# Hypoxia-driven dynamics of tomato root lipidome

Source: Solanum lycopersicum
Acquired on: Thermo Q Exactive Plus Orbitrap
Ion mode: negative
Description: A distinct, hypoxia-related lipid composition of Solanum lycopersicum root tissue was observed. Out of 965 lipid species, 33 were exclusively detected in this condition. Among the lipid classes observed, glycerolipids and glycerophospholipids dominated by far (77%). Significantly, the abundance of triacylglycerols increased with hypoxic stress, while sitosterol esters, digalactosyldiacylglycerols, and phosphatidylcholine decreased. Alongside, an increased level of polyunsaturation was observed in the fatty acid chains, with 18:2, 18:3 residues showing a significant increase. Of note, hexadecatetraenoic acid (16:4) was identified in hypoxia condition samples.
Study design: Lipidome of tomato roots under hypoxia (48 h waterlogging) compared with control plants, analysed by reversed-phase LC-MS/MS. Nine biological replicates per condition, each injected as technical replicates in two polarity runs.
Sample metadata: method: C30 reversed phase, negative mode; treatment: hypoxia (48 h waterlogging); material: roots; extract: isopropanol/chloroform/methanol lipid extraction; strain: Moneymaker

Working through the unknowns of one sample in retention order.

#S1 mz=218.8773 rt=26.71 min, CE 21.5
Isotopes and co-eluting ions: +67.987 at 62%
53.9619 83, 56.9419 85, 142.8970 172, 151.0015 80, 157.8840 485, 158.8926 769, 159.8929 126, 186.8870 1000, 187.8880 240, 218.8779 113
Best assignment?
Reads as inorganic or metal-containing ion.

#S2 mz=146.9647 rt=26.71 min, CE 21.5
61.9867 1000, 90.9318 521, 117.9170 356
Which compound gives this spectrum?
Reads as inorganic or metal-containing ion. This scan alone may not settle the call. The spectrum may be mixed.

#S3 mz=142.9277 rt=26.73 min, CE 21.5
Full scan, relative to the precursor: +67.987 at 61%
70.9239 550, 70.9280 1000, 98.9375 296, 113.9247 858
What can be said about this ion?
Reads as inorganic or metal-containing ion.

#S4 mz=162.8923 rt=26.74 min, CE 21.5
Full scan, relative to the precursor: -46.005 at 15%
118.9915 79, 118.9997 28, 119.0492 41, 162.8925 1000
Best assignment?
Reads as inorganic or metal-containing ion. This scan alone may not settle the call.

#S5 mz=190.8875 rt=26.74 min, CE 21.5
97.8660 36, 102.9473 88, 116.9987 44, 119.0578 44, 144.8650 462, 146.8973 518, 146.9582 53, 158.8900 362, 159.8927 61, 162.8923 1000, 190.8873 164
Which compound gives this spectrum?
Reads as inorganic or metal-containing ion. The spectrum may be mixed.

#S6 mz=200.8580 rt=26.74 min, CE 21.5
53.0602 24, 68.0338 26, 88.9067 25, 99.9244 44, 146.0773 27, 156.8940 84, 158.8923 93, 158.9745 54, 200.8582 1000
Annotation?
Reads as inorganic or metal-containing ion.

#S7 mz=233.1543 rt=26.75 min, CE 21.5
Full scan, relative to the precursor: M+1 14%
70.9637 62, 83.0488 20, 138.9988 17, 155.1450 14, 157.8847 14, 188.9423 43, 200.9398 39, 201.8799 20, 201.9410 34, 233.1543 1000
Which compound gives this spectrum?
Reads as inorganic or metal-containing ion.

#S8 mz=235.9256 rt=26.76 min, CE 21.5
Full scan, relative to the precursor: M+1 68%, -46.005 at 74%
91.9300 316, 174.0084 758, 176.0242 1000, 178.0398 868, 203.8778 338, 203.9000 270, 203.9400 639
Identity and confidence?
Reads as inorganic or metal-containing ion. This scan alone may not settle the call.
